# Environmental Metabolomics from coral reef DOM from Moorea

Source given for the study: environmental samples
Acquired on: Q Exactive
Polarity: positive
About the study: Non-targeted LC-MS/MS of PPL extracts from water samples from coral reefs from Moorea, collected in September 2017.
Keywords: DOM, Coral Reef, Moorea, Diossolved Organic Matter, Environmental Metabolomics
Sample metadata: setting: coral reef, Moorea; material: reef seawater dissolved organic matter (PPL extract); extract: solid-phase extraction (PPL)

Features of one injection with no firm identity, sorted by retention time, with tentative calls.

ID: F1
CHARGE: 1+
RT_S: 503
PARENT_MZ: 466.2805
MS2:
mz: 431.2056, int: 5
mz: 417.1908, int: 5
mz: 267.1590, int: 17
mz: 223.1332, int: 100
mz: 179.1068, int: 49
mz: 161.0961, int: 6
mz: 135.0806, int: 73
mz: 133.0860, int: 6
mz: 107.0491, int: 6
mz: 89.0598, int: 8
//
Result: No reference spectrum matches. Formula: undetermined. Small ions: 135.0806 C9H11O+, 133.0860 C6H13O3+, 107.0491 C7H7O+, 89.0598 C4H9O2+.

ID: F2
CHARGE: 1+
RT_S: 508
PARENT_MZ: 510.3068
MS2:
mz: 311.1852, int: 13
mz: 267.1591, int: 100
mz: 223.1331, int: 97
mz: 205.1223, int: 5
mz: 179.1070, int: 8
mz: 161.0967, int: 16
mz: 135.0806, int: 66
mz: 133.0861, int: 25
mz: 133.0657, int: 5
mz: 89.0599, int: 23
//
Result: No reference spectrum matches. Formula: undetermined. Small ions: 135.0806 C9H11O+, 133.0861 C6H13O3+, 89.0599 C4H9O2+. Commonly read as 133.0861 (polyethylene glycol unit), 89.0599 (polyethylene glycol unit), though other structures fit.

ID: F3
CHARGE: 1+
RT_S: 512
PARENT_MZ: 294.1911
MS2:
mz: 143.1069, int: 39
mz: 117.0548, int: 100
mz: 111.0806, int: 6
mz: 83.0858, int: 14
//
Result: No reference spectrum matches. Formula: undetermined. Small ions: 143.1069 C8H15O2+, 117.0548 C5H9O3+, 83.0858 C6H11+.

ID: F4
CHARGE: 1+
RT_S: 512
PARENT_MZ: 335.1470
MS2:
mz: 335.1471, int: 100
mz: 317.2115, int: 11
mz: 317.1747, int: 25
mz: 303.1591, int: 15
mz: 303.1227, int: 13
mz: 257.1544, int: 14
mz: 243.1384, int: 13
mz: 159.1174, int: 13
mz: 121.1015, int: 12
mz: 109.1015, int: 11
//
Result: Likely metal adduct ion.

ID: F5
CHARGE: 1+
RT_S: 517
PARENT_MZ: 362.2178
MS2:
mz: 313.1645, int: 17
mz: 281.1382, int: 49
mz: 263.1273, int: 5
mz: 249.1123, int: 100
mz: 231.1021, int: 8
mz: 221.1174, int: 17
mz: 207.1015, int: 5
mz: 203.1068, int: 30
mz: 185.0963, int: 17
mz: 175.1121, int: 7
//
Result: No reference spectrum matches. Formula: undetermined.

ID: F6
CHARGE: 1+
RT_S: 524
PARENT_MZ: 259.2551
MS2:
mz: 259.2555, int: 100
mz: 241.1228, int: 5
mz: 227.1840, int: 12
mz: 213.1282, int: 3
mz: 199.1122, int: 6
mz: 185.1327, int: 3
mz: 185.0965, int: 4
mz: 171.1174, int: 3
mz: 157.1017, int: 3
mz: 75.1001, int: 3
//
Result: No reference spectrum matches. Formula: undetermined.

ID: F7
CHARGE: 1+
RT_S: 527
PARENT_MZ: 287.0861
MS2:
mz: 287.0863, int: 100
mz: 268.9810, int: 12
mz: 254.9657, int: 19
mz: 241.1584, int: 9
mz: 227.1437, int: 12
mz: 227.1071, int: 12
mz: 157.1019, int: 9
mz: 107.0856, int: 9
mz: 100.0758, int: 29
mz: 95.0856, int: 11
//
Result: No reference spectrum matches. Formula: undetermined. Small ions: 157.1019 C12H13+, 107.0856 C8H11+, 100.0758 C5H10NO+, 95.0856 C7H11+.

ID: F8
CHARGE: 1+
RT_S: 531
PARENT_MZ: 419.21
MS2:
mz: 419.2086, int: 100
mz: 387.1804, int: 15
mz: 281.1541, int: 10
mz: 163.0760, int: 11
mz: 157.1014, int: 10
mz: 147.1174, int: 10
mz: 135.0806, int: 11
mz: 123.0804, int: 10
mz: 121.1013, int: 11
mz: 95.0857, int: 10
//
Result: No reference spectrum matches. Formula: undetermined. Small ions: 157.1014 C12H13+, 147.1174 C11H15+, 135.0806 C9H11O+, 123.0804 C8H11O+, 121.1013 C9H13+, 95.0857 C7H11+.

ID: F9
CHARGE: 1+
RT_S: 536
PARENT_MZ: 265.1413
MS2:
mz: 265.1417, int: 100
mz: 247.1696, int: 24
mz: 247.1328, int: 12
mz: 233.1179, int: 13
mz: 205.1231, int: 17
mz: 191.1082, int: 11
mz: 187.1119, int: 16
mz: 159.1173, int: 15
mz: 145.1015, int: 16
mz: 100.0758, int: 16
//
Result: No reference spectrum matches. Formula: undetermined. Small ions: 100.0758 C5H10NO+.

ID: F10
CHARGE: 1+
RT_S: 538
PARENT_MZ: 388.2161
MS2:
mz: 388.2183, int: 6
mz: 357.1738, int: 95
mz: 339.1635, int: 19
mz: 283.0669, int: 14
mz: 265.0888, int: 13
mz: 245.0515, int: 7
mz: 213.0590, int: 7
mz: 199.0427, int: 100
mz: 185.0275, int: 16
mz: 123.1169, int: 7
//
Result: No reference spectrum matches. Formula: undetermined. Small ions: 123.1169 C9H15+.

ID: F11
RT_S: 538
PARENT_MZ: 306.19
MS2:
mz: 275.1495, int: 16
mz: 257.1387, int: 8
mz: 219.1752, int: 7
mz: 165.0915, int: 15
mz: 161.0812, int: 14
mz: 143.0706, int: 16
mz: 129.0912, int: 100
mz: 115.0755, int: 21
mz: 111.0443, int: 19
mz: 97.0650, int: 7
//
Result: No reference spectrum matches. Formula: undetermined. Small ions: 161.0812 C7H13O4+, 143.0706 C7H11O3+, 129.0912 C7H13O2+, 115.0755 C6H11O2+, 97.0650 C6H9O+.

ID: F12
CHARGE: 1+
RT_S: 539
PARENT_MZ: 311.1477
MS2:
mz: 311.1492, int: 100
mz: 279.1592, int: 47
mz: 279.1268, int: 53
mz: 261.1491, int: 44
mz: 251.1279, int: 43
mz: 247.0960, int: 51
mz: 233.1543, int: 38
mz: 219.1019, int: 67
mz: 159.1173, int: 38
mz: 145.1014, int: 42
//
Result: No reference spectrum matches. Formula: undetermined. Small ions: 159.1173 C12H15+, 145.1014 C11H13+.

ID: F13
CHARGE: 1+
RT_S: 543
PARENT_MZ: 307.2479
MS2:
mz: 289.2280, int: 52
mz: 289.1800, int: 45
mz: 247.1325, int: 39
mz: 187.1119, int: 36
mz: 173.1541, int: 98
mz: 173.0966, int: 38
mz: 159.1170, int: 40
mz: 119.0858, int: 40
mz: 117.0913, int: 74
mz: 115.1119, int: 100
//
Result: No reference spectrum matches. Formula: undetermined. Small ions: 173.1541 C10H21O2+, 117.0913 C6H13O2+, 115.1119 C7H15O+.

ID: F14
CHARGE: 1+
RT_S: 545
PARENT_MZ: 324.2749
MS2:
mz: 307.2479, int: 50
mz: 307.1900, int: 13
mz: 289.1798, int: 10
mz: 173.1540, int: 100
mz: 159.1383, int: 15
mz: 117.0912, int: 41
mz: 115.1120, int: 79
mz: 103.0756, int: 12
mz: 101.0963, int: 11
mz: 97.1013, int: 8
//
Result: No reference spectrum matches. Formula: undetermined. Small ions: 117.0912 C6H13O2+, 115.1120 C7H15O+, 103.0756 C5H11O2+, 101.0963 C6H13O+, 97.1013 C7H13+.

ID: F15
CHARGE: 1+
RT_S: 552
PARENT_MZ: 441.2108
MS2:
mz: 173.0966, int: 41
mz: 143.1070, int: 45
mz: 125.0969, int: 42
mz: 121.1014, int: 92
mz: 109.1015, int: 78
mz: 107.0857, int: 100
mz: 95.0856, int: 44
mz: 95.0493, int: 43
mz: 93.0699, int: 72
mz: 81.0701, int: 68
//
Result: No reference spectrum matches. Formula: undetermined. Small ions: 143.1070 C8H15O2+, 121.1014 C9H13+, 109.1015 C8H13+, 107.0857 C8H11+, 95.0856 C7H11+, 95.0493 C6H7O+, 93.0699 C7H9+, 81.0701 C6H9+.

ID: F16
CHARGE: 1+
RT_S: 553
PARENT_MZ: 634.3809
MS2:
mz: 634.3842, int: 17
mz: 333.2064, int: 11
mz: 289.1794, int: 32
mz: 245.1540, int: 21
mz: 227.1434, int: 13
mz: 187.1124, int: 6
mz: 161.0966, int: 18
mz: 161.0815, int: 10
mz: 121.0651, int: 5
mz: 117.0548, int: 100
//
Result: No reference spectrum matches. Formula: undetermined. Small ions: 161.0815 C7H13O4+, 121.0651 C8H9O+, 117.0548 C5H9O3+.

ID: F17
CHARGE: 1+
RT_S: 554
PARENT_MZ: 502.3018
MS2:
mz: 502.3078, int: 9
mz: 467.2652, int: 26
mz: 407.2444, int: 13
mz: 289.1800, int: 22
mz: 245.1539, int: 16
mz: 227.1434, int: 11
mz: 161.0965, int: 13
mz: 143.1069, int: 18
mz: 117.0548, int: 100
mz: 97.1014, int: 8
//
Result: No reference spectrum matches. Formula: undetermined. Small ions: 143.1069 C8H15O2+, 117.0548 C5H9O3+, 97.1014 C7H13+.

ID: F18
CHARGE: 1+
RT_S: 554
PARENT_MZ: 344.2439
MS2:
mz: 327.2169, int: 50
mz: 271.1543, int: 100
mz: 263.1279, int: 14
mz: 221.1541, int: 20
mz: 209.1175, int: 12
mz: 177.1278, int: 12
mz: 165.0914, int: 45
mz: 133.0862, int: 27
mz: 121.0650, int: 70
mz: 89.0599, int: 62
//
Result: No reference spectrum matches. Formula: undetermined. Small ions: 133.0862 C6H13O3+, 121.0650 C8H9O+, 89.0599 C4H9O2+. Commonly read as 133.0862 (polyethylene glycol unit), 89.0599 (polyethylene glycol unit), though other structures fit.

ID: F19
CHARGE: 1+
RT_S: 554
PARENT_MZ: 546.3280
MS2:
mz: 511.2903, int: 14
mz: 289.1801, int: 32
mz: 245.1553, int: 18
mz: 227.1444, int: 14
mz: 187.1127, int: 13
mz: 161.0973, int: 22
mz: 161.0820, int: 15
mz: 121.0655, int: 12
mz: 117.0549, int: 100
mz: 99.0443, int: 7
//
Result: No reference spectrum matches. Formula: undetermined. Small ions: 161.0820 C8H9N4+, 121.0655 C8H9O+, 117.0549 C5H9O3+, 99.0443 C5H7O2+.

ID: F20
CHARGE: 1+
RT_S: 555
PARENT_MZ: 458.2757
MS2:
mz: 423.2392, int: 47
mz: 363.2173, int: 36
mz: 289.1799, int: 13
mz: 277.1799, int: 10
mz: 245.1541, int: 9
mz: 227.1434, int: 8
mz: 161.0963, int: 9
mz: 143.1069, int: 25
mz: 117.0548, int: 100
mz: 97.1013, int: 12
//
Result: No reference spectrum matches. Formula: undetermined. Small ions: 143.1069 C8H15O2+, 117.0548 C5H9O3+, 97.1013 C7H13+.

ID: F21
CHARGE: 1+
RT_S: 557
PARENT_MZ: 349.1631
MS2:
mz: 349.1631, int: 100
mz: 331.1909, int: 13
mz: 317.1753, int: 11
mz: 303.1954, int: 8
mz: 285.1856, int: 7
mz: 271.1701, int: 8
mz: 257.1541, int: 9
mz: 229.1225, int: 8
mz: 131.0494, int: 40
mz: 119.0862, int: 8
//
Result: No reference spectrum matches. Formula: undetermined. Small ions: 119.0862 C9H11+.

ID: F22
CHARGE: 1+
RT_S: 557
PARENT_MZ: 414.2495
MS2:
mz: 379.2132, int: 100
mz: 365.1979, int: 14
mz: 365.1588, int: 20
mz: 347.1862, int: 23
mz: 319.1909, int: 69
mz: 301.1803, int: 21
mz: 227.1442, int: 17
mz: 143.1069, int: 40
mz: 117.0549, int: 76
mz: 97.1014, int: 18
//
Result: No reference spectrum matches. Formula: undetermined. Small ions: 143.1069 C8H15O2+, 117.0549 C5H9O3+, 97.1014 C7H13+.

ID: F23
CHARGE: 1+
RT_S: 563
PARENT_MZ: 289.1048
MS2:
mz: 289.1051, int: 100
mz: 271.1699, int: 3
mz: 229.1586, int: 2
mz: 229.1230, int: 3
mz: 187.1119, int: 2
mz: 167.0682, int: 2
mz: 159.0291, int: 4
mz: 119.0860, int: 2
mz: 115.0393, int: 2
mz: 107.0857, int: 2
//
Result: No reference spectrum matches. Formula: undetermined. Small ions: 159.0291 C6H7O5+, 119.0860 C9H11+, 115.0393 C5H7O3+, 107.0857 C8H11+.

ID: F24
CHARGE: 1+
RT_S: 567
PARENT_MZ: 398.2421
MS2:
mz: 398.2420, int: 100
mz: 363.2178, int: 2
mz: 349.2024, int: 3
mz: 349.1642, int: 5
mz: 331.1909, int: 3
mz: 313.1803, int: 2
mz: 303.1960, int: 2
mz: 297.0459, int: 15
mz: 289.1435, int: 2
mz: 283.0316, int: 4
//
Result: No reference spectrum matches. Formula: undetermined.

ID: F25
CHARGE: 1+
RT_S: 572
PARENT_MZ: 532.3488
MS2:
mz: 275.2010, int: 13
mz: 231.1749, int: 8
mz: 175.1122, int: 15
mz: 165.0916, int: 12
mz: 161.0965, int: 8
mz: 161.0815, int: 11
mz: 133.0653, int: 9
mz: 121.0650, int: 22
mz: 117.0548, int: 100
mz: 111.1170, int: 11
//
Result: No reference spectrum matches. Formula: undetermined. Small ions: 165.0916 C10H13O2+, 161.0815 C7H13O4+, 121.0650 C8H9O+, 117.0548 C5H9O3+, 111.1170 C8H15+.

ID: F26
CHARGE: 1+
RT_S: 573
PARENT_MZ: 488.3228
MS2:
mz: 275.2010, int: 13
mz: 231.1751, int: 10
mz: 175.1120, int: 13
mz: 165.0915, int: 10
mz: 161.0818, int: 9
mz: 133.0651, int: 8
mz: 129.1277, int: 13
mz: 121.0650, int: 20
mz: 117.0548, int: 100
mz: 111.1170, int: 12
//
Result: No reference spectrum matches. Formula: undetermined. Small ions: 165.0915 C10H13O2+, 129.1277 C8H17O+, 121.0650 C8H9O+, 117.0548 C5H9O3+, 111.1170 C8H15+.

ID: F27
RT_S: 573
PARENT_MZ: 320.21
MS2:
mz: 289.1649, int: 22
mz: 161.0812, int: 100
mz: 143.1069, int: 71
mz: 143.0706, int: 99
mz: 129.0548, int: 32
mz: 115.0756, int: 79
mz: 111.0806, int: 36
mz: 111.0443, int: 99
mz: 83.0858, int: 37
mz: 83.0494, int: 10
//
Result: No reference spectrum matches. Formula: undetermined. Small ions: 143.1069 C8H15O2+, 115.0756 C6H11O2+, 111.0806 C7H11O+, 111.0443 C6H7O2+, 83.0858 C6H11+, 83.0494 C5H7O+.

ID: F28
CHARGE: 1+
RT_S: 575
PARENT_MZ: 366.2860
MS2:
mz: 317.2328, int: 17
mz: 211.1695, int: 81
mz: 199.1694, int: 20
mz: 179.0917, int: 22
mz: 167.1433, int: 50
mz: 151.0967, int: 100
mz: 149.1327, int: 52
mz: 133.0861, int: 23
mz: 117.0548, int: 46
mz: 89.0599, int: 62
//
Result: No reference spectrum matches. Formula: undetermined. Small ions: 151.0967 C6H15O4+, 149.1327 C11H17+, 133.0861 C6H13O3+, 117.0548 C5H9O3+, 89.0599 C4H9O2+. Commonly read as 133.0861 (polyethylene glycol unit), 89.0599 (polyethylene glycol unit), though other structures fit.

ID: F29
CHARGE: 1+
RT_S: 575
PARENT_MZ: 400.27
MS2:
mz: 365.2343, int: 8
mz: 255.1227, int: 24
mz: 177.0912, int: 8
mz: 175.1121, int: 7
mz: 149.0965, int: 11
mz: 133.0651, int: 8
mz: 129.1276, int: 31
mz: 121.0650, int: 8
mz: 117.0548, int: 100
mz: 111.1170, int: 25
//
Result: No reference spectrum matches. Formula: undetermined. Small ions: 149.0965 C10H13O+, 129.1276 C8H17O+, 121.0650 C8H9O+, 117.0548 C5H9O3+, 111.1170 C8H15+.

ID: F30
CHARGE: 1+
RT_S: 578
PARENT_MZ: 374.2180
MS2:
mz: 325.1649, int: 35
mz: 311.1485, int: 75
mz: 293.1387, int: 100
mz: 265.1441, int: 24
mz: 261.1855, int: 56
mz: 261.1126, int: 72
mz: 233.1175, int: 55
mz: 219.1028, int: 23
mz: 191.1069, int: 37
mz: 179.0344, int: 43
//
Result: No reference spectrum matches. Formula: undetermined.
